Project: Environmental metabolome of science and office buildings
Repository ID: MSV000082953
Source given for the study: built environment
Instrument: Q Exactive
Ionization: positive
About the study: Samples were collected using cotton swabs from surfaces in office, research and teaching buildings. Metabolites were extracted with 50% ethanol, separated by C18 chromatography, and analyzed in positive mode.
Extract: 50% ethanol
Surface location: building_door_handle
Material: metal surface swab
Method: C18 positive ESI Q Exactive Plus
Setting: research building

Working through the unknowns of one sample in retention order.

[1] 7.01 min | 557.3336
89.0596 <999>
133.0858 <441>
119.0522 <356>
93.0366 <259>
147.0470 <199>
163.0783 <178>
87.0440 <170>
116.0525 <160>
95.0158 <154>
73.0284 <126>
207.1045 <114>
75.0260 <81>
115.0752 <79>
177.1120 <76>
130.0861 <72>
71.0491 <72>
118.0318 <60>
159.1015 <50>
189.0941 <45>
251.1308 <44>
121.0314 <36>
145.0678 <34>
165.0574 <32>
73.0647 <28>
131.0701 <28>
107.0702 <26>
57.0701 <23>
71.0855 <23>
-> Fragments with one fitting formula: 159.1015 C8H15O3+, 130.0861 C6H12NO2+, 115.0752 C6H11O2+, 89.0596 C4H9O2+, 87.0440 C4H7O2+, 73.0284 C3H5O2+, 71.0491 C4H7O+. Possible markers: 89.0596 (polyethylene glycol unit).

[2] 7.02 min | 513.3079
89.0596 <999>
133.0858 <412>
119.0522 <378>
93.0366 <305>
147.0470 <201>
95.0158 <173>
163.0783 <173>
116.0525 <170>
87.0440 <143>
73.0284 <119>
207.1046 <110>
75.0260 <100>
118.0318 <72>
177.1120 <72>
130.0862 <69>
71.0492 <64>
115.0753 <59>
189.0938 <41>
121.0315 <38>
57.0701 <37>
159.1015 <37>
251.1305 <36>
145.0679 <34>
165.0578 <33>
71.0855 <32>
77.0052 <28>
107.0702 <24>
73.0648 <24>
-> Fragments with one fitting formula: 130.0862 C6H12NO2+, 115.0753 C6H11O2+, 89.0596 C4H9O2+, 87.0440 C4H7O2+, 73.0284 C3H5O2+, 71.0492 C4H7O+. Possible markers: 89.0596 (polyethylene glycol unit). Formula candidates: C24H49O9S+ (88% of fragment height).

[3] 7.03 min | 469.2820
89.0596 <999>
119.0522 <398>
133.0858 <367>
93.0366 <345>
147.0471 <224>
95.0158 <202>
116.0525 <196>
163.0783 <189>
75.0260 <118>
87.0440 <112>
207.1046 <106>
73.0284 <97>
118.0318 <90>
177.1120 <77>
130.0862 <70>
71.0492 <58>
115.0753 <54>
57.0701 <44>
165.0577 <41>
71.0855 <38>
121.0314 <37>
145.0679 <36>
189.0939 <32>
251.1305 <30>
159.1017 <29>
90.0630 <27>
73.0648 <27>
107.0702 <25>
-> Fragments with one fitting formula: 130.0862 C6H12NO2+, 115.0753 C6H11O2+, 89.0596 C4H9O2+, 87.0440 C4H7O2+, 73.0284 C3H5O2+, 71.0492 C4H7O+. Possible markers: 89.0596 (polyethylene glycol unit). Formula candidates: C22H45O8S+ (87% of fragment height).

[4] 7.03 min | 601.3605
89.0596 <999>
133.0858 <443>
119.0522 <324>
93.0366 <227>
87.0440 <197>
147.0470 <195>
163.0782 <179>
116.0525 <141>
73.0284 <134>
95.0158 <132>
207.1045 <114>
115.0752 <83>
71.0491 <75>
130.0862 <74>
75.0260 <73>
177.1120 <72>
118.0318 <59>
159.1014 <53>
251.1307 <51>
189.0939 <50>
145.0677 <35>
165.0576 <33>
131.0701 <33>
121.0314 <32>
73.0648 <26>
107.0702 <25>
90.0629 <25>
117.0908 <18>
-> Fragments with one fitting formula: 159.1014 C8H15O3+, 130.0862 C6H12NO2+, 115.0752 C6H11O2+, 89.0596 C4H9O2+, 87.0440 C4H7O2+, 73.0284 C3H5O2+, 71.0491 C4H7O+. Possible markers: 89.0596 (polyethylene glycol unit).

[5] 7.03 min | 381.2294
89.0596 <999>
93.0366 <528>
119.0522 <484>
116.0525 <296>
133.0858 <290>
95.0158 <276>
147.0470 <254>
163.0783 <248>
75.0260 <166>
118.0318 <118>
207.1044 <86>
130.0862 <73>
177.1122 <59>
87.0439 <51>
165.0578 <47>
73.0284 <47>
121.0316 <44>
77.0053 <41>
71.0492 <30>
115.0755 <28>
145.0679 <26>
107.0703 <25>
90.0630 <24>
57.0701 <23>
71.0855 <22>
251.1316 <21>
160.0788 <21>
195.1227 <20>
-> Fragments with one fitting formula: 130.0862 C6H12NO2+, 89.0596 C4H9O2+, 87.0439 C4H7O2+. Possible markers: 89.0596 (polyethylene glycol unit). Formula candidates: C18H37O6S+ (86% of fragment height).

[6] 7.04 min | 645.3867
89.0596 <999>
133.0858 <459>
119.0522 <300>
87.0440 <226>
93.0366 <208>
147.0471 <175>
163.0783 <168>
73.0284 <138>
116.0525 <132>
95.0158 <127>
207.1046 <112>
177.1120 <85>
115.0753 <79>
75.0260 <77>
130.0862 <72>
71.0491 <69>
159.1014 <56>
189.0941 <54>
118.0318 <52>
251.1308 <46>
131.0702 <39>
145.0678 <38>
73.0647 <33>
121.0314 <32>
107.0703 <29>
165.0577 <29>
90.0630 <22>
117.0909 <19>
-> Fragments with one fitting formula: 159.1014 C8H15O3+, 130.0862 C6H12NO2+, 115.0753 C6H11O2+, 89.0596 C4H9O2+, 87.0440 C4H7O2+, 73.0284 C3H5O2+, 71.0491 C4H7O+. Possible markers: 89.0596 (polyethylene glycol unit).

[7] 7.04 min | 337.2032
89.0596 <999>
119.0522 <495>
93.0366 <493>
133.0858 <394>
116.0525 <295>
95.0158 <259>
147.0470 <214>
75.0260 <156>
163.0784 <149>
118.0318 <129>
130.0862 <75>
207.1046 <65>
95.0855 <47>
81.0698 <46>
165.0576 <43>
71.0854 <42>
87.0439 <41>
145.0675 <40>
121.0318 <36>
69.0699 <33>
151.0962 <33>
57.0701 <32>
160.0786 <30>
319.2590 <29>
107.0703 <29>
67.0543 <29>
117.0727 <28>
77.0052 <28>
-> Fragments with one fitting formula: 130.0862 C6H12NO2+, 89.0596 C4H9O2+. Possible markers: 89.0596 (polyethylene glycol unit).

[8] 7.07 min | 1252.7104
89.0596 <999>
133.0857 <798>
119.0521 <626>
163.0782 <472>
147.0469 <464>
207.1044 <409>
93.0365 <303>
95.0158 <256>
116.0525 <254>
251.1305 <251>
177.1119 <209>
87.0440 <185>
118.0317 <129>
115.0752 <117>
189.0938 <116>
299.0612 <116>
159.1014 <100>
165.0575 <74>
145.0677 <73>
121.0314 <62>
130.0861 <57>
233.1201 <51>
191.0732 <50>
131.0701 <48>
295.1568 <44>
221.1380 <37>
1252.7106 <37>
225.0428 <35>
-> Fragments with one fitting formula: 159.1014 C8H15O3+, 130.0861 C6H12NO2+, 115.0752 C6H11O2+, 89.0596 C4H9O2+, 87.0440 C4H7O2+. Possible markers: 89.0596 (polyethylene glycol unit).

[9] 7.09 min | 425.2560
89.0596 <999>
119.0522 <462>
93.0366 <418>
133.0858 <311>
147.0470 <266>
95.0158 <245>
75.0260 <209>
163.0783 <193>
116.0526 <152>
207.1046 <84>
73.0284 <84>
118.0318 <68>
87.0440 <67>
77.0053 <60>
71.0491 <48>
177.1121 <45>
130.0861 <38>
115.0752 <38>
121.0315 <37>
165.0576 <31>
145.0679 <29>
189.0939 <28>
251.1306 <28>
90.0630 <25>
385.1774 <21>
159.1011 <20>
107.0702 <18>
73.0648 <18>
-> Fragments with one fitting formula: 89.0596 C4H9O2+, 87.0440 C4H7O2+, 73.0284 C3H5O2+. Possible markers: 89.0596 (polyethylene glycol unit). Formula candidates: C20H41O7S+ (89% of fragment height).

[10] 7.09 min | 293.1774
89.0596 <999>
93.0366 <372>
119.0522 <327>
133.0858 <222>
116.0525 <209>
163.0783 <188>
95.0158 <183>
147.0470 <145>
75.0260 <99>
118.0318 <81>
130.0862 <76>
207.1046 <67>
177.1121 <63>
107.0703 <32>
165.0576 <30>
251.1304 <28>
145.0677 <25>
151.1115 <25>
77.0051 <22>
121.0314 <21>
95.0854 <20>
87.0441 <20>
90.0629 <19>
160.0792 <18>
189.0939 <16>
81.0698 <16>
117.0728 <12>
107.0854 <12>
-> Formula candidates: C14H29O4S+ (85% of fragment height). Top candidate: [M+H]+ of C14H28O4S. Under C14H29O4S+: fragments: 119.0522 C5H11OS+, 93.0366 C3H9OS+.

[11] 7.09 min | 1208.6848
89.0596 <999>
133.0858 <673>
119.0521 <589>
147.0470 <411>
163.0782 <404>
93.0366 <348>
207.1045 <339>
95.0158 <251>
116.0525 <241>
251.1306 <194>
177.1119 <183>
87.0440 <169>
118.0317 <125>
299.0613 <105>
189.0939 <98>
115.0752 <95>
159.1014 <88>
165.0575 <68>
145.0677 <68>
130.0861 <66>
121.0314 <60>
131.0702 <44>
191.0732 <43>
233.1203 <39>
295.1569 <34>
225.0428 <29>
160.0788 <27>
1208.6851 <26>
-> Fragments with one fitting formula: 159.1014 C8H15O3+, 130.0861 C6H12NO2+, 115.0752 C6H11O2+, 89.0596 C4H9O2+, 87.0440 C4H7O2+. Possible markers: 89.0596 (polyethylene glycol unit).

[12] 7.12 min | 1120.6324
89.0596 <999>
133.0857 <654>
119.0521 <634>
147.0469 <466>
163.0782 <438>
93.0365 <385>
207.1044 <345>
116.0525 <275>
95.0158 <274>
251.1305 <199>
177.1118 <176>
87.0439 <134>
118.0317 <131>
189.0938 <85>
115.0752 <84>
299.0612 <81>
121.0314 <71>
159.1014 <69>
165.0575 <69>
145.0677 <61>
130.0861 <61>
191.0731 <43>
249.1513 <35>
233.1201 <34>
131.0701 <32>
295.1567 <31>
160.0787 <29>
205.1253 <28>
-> Fragments with one fitting formula: 159.1014 C8H15O3+, 130.0861 C6H12NO2+, 115.0752 C6H11O2+, 89.0596 C4H9O2+, 87.0439 C4H7O2+. Possible markers: 89.0596 (polyethylene glycol unit).

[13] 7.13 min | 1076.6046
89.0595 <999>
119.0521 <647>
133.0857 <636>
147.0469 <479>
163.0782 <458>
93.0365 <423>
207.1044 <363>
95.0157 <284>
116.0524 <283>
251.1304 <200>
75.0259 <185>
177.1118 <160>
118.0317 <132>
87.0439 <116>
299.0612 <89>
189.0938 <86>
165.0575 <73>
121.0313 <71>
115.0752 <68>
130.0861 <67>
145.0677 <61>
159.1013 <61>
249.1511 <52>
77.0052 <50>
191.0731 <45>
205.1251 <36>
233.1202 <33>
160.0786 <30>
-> Fragments with one fitting formula: 159.1013 C8H15O3+, 130.0861 C6H12NO2+, 115.0752 C6H11O2+, 89.0595 C4H9O2+, 87.0439 C4H7O2+. Possible markers: 89.0595 (polyethylene glycol unit).

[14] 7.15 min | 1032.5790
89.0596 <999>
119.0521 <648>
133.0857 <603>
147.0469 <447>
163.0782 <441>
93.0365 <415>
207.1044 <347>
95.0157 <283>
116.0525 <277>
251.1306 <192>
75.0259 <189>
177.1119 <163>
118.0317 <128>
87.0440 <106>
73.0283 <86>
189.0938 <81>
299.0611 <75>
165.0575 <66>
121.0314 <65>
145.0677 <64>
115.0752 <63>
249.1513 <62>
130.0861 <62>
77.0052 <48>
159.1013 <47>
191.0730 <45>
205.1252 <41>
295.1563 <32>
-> Fragments with one fitting formula: 130.0861 C6H12NO2+, 115.0752 C6H11O2+, 89.0596 C4H9O2+, 87.0440 C4H7O2+, 73.0283 C3H5O2+. Possible markers: 89.0596 (polyethylene glycol unit).

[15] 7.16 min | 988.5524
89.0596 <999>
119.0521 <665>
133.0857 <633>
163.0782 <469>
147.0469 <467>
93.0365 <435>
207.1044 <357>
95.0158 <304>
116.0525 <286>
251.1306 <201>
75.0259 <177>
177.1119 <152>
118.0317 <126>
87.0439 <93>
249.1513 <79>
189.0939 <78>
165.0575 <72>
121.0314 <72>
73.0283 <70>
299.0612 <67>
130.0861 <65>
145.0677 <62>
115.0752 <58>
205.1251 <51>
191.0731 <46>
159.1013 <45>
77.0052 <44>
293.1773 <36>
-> Fragments with one fitting formula: 130.0861 C6H12NO2+, 115.0752 C6H11O2+, 89.0596 C4H9O2+, 87.0439 C4H7O2+, 73.0283 C3H5O2+. Possible markers: 89.0596 (polyethylene glycol unit).

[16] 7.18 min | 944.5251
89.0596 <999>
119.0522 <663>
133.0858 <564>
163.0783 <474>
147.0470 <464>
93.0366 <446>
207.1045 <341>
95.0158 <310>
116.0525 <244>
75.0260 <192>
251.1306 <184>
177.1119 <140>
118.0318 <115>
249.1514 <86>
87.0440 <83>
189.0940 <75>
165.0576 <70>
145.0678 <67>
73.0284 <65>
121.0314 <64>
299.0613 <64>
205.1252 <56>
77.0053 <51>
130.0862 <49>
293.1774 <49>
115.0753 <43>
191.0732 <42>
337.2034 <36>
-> Fragments with one fitting formula: 89.0596 C4H9O2+, 87.0440 C4H7O2+, 73.0284 C3H5O2+. Possible markers: 89.0596 (polyethylene glycol unit).

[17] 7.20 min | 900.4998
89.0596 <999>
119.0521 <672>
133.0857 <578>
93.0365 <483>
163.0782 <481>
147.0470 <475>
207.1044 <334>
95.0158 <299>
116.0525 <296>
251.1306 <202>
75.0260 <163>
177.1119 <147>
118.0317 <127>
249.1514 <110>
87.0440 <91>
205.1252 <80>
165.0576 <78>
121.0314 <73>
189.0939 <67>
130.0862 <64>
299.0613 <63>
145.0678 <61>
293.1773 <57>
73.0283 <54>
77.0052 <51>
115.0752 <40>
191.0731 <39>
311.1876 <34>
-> Fragments with one fitting formula: 130.0862 C6H12NO2+, 89.0596 C4H9O2+, 87.0440 C4H7O2+, 73.0283 C3H5O2+. Possible markers: 89.0596 (polyethylene glycol unit).

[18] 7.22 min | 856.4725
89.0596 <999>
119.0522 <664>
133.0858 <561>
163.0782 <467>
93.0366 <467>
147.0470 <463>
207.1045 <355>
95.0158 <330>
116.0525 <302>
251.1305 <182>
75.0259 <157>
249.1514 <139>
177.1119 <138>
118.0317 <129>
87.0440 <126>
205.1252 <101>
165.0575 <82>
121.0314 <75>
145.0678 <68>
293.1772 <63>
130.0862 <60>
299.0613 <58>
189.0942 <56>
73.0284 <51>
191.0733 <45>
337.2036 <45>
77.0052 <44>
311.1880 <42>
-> Fragments with one fitting formula: 130.0862 C6H12NO2+, 89.0596 C4H9O2+, 87.0440 C4H7O2+, 73.0284 C3H5O2+. Possible markers: 89.0596 (polyethylene glycol unit).

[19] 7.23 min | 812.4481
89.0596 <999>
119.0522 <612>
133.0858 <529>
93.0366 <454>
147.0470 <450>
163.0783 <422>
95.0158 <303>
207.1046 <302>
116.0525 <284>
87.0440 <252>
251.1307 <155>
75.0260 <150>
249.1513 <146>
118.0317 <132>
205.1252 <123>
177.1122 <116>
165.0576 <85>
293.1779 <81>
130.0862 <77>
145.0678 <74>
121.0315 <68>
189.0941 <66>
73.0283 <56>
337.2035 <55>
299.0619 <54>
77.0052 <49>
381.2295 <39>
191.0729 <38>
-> Fragments with one fitting formula: 130.0862 C6H12NO2+, 89.0596 C4H9O2+, 87.0440 C4H7O2+, 73.0283 C3H5O2+. Possible markers: 89.0596 (polyethylene glycol unit).
